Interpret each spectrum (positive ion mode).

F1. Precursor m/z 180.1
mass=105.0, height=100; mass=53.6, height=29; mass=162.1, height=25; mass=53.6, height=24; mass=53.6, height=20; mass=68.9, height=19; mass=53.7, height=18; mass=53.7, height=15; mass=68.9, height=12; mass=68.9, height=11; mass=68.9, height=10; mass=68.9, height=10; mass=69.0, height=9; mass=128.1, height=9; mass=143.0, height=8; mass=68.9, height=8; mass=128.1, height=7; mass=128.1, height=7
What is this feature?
Composition C9H10NO3+; not identified further. This scan alone may not settle the call. Observed at 9.6 min.

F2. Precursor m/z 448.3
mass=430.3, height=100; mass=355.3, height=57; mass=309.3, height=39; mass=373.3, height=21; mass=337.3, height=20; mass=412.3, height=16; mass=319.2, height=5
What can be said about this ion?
Ion C26H42NO5+, likely [M+H]+ of C26H41NO5; structure open. This scan alone may not settle the call. Observed at 9.1 min.
Ranked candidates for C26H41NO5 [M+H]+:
7-oxo-glycolithocholate, CC(CCC(=O)NCC(=O)O)C1CCC2C3C(=O)CC4CC(O)CCC4(C)C3CCC12C: 8%
CC(CCC(=O)NCC(=O)O)C1CCC2C3CCC4CC(O)CCC4(C)C3CC(=O)C12C (in silico): 3%
not listed: 89%

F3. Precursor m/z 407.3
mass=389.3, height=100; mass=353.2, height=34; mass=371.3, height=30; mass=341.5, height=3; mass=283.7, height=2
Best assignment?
Composition C24H39O5+; not identified further. This ion alone may not settle the call. Observed at 8.9 min.

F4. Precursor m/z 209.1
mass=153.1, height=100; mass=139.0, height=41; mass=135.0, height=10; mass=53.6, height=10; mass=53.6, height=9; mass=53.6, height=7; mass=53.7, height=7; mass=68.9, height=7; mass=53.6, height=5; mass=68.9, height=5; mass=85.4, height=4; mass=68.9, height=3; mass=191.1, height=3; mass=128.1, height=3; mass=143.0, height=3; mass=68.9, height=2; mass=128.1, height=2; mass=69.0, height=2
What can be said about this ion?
Composition C12H17O3+; not identified further. This scan alone may not settle the call. Observed at 9.6 min.

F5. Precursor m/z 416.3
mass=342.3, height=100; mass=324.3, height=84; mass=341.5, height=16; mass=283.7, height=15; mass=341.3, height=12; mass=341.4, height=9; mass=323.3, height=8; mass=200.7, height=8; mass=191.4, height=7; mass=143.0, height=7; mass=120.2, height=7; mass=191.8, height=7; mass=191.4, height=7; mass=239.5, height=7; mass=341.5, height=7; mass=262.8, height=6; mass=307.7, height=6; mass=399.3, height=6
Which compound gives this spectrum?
Composition C26H42NO3+; not identified further. This scan alone may not settle the call. Observed at 9.4 min.

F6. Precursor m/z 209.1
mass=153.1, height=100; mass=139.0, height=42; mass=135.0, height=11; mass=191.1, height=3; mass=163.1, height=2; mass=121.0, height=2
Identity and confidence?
Best ion formula, uncertain: C12H17O3+. This scan alone may not settle the call. Observed at 8.7 min.
Ranked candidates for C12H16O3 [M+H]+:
Primin, CCCCCC1=CC(=O)C=C(OC)C1=O: 11%
not listed: 89%

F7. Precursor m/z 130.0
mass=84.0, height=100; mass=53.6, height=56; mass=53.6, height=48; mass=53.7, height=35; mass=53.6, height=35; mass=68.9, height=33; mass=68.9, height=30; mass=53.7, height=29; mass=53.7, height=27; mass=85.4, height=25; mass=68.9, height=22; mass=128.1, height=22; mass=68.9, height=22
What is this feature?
Composition C5H8NO3+; not identified further. This scan alone may not settle the call. Observed at 9.0 min.

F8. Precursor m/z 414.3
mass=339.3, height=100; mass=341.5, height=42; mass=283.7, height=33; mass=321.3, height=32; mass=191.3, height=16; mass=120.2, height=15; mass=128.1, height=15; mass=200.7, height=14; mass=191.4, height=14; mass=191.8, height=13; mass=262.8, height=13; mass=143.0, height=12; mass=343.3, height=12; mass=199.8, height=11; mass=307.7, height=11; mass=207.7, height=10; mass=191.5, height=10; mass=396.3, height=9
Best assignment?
Composition C26H40NO3+; not identified further. This scan alone may not settle the call. Observed at 8.9 min.

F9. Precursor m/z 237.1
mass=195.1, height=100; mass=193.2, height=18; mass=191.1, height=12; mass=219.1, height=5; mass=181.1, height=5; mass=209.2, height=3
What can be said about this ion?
Composition C14H21O3+; not identified further. This scan alone may not settle the call. Observed at 8.4 min.

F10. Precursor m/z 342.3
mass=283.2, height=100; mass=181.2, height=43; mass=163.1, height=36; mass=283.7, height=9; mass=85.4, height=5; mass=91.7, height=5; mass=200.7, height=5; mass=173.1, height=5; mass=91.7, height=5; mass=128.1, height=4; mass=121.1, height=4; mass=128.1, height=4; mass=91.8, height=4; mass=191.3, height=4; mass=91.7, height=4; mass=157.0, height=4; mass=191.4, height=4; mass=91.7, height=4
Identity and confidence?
Composition C19H36NO4+; not identified further. This scan alone may not settle the call. Observed at 9.1 min.

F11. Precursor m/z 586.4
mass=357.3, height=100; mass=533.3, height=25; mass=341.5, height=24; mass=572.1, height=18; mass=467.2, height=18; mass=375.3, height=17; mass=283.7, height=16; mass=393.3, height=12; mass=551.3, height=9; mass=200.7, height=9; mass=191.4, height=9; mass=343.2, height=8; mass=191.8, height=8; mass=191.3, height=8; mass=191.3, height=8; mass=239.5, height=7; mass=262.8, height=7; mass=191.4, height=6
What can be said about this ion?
[M+NH4]+ of C30H48O10; a weak lead is CC(CCC(=O)O)C1CCC2C3C(O)CC4CC(OC5OC(C(=O)O)C(O)C(O)C5O)CCC4(C)C3CCC12C or something close to it. This scan alone may not settle the call. Observed at 8.5 min.
Ranked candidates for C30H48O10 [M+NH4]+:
CC(CCC(=O)O)C1CCC2C3C(O)CC4CC(OC5OC(C(=O)O)C(O)C(O)C5O)CCC4(C)C3CCC12C: 14%
deoxycholic acid 3-glucuronide, CC(CCC(=O)O)C1CCC2C3CCC4CC(OC5OC(C(=O)O)C(O)C(O)C5O)CCC4(C)C3CC(O)C12C: 13%
hyodeoxycholate 6-O-(beta-glucuronate), CC(CCC(=O)O)C1CCC2C3CC(OC4OC(C(=O)O)C(O)C(O)C4O)C4CC(O)CCC4(C)C3CCC12C: 10%
not listed: 63%

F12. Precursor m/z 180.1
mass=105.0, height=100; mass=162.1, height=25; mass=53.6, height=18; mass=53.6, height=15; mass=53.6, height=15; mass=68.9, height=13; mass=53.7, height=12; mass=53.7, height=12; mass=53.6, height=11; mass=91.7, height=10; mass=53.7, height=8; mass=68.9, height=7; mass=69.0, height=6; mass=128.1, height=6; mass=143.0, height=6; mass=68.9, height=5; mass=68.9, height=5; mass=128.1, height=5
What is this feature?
Composition C9H10NO3+; not identified further. This scan alone may not settle the call. Observed at 8.8 min.

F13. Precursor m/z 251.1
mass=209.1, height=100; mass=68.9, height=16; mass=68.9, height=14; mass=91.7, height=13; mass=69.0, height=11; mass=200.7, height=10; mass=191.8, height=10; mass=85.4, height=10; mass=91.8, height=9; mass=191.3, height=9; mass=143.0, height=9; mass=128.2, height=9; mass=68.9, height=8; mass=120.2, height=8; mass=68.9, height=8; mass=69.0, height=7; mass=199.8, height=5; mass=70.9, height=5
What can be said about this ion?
Best ion formula, uncertain: C14H19O4+. This scan alone may not settle the call. Observed at 8.7 min.

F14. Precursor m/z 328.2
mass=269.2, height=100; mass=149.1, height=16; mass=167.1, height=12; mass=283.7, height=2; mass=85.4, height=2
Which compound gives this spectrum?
Composition C18H34NO4+; not identified further. This scan alone may not settle the call. Observed at 8.6 min.

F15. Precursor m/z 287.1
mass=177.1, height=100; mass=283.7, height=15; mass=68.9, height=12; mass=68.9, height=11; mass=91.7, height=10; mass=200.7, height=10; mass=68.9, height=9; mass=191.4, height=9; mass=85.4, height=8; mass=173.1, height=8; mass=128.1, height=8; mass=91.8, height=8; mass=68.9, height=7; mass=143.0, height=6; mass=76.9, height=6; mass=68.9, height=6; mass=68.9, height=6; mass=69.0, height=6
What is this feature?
Best ion formula, uncertain: C9H21O6P2+. This scan alone may not settle the call. Observed at 8.9 min.
Ranked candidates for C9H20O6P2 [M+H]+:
CCC1(COP(C)(=O)OC)COP(C)(=O)OC1: 24%
not listed: 76%

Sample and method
Species: Homo sapiens
Acquired on: LTQ Orbitrap
Time: 360 min
Treatment: bilberry (Vaccinium myrtillus) supplement
Material: urine
Method: positive ionization, DDA, LTQ Orbitrap
Project: FBMN Bilberry Blueberry Intervention Human Trial Urine
Tags: Metabolomics, Clinical trial, Human Urine, High Resolution LC-MS
MassIVE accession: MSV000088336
